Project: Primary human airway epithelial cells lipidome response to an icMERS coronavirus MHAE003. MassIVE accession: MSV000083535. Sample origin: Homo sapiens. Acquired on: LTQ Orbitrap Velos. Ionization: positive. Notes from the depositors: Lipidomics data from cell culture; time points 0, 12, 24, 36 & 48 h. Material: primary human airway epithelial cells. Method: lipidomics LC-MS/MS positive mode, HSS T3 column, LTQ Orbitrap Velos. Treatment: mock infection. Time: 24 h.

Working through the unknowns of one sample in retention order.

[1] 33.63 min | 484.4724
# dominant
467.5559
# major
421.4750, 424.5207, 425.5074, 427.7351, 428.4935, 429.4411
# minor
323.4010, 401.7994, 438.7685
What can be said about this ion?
Best ion formula, uncertain: C30H62NO3+. This scan alone may not settle the call.

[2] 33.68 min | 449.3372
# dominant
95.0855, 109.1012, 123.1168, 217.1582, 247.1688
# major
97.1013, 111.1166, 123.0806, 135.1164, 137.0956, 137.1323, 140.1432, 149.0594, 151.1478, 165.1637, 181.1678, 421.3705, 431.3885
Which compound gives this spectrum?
By mass alone: 165.1637 C12H21+, 151.1478 C11H19+, 140.1432 C9H18N+, 137.1323 C10H17+, 135.1164 C10H15+, 123.1168 C9H15+, 111.1166 C8H15+, 109.1012 C8H13+, 97.1013 C7H13+, 95.0855 C7H11+. Ranked ion formulas (unconfirmed): C26H45N2O4+ 0.31. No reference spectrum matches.

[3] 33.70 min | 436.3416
# dominant
391.3436 [C25H45NO2+•]
# major
418.5017
# minor
380.3922, 419.4687
# trace
376.4313, 392.3433
Best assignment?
Tentatively CCCCCCCCCCCCCCCCCNC(Cc1ccc(O)c(O)c1)C(=O)O or a related isomer (C26H45NO4, [M+H]+).
Chance of each structure for C26H45NO4 [M+H]+: CCCCCCCCCCCCCCCCCNC(Cc1ccc(O)c(O)c1)C(=O)O 55% | none of these 45%

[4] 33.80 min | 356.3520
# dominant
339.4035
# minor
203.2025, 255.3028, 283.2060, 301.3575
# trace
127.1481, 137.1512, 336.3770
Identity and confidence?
Composition C22H46NO2+; not identified further. Some main peaks are unassigned, so the spectrum may be mixed.

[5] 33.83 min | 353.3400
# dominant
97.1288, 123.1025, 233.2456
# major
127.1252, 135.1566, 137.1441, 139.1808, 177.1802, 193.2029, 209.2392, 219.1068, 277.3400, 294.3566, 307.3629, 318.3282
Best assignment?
Composition C23H45O2+; not identified further. This scan alone may not settle the call. Some main peaks are unassigned, so the spectrum may be mixed.

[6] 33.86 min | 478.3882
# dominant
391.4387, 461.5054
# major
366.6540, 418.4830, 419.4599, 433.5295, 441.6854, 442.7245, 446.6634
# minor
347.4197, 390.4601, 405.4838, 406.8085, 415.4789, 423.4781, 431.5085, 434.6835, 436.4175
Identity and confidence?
Composition C29H52NO4+; not identified further. This scan alone may not settle the call. Some main peaks are unassigned, so the spectrum may be mixed.

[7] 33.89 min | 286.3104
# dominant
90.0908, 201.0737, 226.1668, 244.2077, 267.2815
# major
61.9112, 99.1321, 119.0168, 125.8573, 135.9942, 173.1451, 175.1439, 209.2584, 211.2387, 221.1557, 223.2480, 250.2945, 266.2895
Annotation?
Best ion formula, uncertain: C18H40NO+. This scan alone may not settle the call. Some main peaks are unassigned, so the spectrum may be mixed.

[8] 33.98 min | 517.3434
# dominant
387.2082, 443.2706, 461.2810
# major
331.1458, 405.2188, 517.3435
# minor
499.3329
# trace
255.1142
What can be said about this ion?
Mass differences fit C4H8 to 461.2810. Ranked ion formulas (unconfirmed): C30H49N2O3S+ 0.19; C33H45N2O3+ 0.10. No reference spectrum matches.

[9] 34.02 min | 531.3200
# dominant
363.1674, 419.1979 [C23H32O5P+ (loss of C8H16)]
# major
292.2020, 307.1090 [C16H20O4P+]
# minor
209.1281, 213.0309 [C9H10O4P+], 251.0463 [C12H12O4P+], 269.0936 [C13H18O4P+], 293.2054, 307.0738 [C15H16O5P+], 475.2604 [C27H40O5P+ (loss of C4H8)], 512.4203
# trace
345.1255, 401.1889, 456.3584, 513.4234, 516.4025
Best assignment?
Best ion formula, uncertain: C31H48O5P+.

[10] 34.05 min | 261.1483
# dominant
135.0797 [C9H11O+ (loss of C7H10O2)]
# major
205.2327
# minor
149.1469, 163.1818, 203.2552, 219.2472, 244.1910
# trace
135.9034, 165.2151, 173.0161, 178.2082
Which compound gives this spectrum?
Best ion formula, uncertain: C16H21O3+.

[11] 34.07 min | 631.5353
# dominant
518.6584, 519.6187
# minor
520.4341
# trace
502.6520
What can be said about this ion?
Reads as inorganic or metal-containing ion. This scan alone may not settle the call.

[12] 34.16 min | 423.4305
# dominant
99.0917 [C5H11N2+], 140.1433 [C9H18N+], 423.4305 [C27H55N2O+ (precursor)]
# major
123.1168 [C9H15+]
# minor
98.0965 [C6H12N+], 112.0757 [C6H10NO+], 155.1541 [C9H19N2+], 350.3417 [C23H44NO+ (loss of C4H11N)], 377.3777 [C26H49O+ (loss of CH6N2)], 405.3723
# trace
95.0857, 109.1011, 124.1120, 169.1336, 183.1489 [C10H19N2O+], 284.2946 [C18H38NO+ (loss of C9H17N)], 348.3621, 367.2392
Which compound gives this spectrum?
Tentatively N-(2,2,6,6-tetramethylpiperidin-4-yl)octadecanamide, CCCCCCCCCCCCCCCCCC(=O)NC1CC(C)(C)NC(C)(C)C1 or a related isomer (C27H54N2O, [M+H]+).
Chance of each structure for C27H54N2O [M+H]+: N-(2,2,6,6-tetramethylpiperidin-4-yl)octadecanamide, CCCCCCCCCCCCCCCCCC(=O)NC1CC(C)(C)NC(C)(C)C1 65% | none of these 35%

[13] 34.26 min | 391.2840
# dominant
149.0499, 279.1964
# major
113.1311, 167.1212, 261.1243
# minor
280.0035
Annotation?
Ion C24H39O4+, likely [M+H]+ of C24H38O4; structure open. Some main peaks are unassigned, so the spectrum may be mixed.

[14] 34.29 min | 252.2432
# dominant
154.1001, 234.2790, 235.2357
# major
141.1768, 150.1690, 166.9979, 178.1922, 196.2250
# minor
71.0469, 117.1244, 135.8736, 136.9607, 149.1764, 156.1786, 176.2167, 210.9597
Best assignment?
Composition C15H30N3+; not identified further. This scan alone may not settle the call. Some main peaks are unassigned, so the spectrum may be mixed.

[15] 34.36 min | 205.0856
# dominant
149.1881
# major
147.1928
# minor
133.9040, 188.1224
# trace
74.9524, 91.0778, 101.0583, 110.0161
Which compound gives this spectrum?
Best ion formula, uncertain: C12H13O3+. This scan alone may not settle the call. Some main peaks are unassigned, so the spectrum may be mixed.

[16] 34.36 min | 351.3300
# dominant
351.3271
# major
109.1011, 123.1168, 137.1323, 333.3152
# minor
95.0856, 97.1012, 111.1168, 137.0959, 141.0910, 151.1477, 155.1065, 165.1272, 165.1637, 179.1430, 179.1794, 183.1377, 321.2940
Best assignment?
By mass alone: 151.1477 C11H19+, 137.1323 C10H17+, 123.1168 C9H15+, 111.1168 C8H15+, 109.1011 C8H13+, 97.1012 C7H13+, 95.0856 C7H11+. No confident formula. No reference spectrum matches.

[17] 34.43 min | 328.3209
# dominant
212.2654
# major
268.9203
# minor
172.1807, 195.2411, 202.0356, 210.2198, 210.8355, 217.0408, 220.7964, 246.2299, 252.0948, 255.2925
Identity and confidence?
Best ion formula, uncertain: C20H42NO2+. Some main peaks are unassigned, so the spectrum may be mixed.

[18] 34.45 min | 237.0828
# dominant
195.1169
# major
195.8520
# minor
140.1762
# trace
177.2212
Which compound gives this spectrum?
Probably not a sample metabolite as such: calcium adduct ion, CaC8H21O3S+. This scan alone may not settle the call.

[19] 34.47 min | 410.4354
# dominant
354.3727 [C23H48NO+ (loss of C4H8)], 392.4248 [C27H54N+ (loss of H2O)], 410.4346 [C27H56NO+ (precursor)]
# major
98.0965 [C6H12N+], 114.0914 [C6H12NO+], 353.2607, 354.2641, 368.3887 [C24H50NO+ (loss of C3H6)]
# minor
95.0856 [C7H11+], 97.1012 [C7H13+], 109.1012 [C8H13+], 111.1170 [C8H15+], 123.1169 [C9H15+], 154.1225, 297.1978, 298.1999, 352.3581 [C23H46NO+ (loss of C4H10)], 382.4038 [C25H52NO+ (loss of C2H4)]
Which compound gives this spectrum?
Ion C27H56NO+, likely [M+H]+ of C27H55NO; structure open.

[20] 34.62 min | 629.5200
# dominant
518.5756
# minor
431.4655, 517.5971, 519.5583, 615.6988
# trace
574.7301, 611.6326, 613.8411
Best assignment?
Reads as inorganic or metal-containing ion. This scan alone may not settle the call.

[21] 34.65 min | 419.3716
# dominant
131.0701 [C6H11O3+], 149.0807 [C6H13O4+], 363.2443
# major
93.0546 [C3H9O3+], 101.0597 [C5H9O2+], 109.1012 [C8H13+], 115.0754 [C6H11O2+], 119.0702 [C5H11O3+], 123.1167 [C9H15+], 133.0859, 167.0911 [C6H15O5+], 307.2610
# minor
95.0855 [C7H11+], 97.1012 [C7H13+], 111.1167 [C8H15+], 123.0803 [C8H11O+], 137.1324 [C10H17+], 149.0593
Which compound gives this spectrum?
Ion C24H51O5+, likely [M+H]+ of C24H50O5; structure open.
Chance of each structure for C24H50O5 [M+H]+: CC(C)CCCCCCCCCCCCCCCOCC(O)COCC(O)CO 19% | 3-(2-hydroxy-3-octadecoxypropoxy)propane-1,2-diol, CCCCCCCCCCCCCCCCCCOCC(O)COCC(O)CO 9% | none of these 72%

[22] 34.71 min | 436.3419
# dominant
391.3421 [C25H45NO2+•]
# major
418.4287
# minor
419.4743
# trace
380.3871, 392.2612
Identity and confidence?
Best ion formula, uncertain: C26H46NO4+.

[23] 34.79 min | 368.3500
# dominant
350.3416 [C23H44NO+ (loss of H2O)]
# major
323.3308 [C22H43O+ (loss of CH3NO)], 326.3412 [C21H44NO+ (loss of C2H2O)]
# minor
112.0758, 282.3163 [C19H40N+ (loss of C4H6O2)], 296.3147, 298.3107 [C19H40NO+ (loss of C4H6O)], 310.3095 [C20H40NO+ (loss of C3H6O)], 322.3468 [C22H44N+ (loss of CH2O2)], 336.3452, 340.3580 [C22H46NO+ (loss of CO)]
# trace
95.0857, 97.1012, 109.1015
Which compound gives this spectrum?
Best ion formula, uncertain: C23H46NO2+. This scan alone may not settle the call.

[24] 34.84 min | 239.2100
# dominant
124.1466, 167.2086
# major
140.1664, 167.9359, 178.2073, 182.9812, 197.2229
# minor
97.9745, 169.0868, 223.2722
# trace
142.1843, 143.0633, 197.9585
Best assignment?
Composition C14H27N2O+; not identified further. This scan alone may not settle the call. Some main peaks are unassigned, so the spectrum may be mixed.

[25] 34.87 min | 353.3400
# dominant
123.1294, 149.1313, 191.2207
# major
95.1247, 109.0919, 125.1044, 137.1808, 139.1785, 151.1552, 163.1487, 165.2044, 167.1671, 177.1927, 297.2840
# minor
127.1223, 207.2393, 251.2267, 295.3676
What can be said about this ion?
Composition C23H45O2+; not identified further. This scan alone may not settle the call. Some main peaks are unassigned, so the spectrum may be mixed.
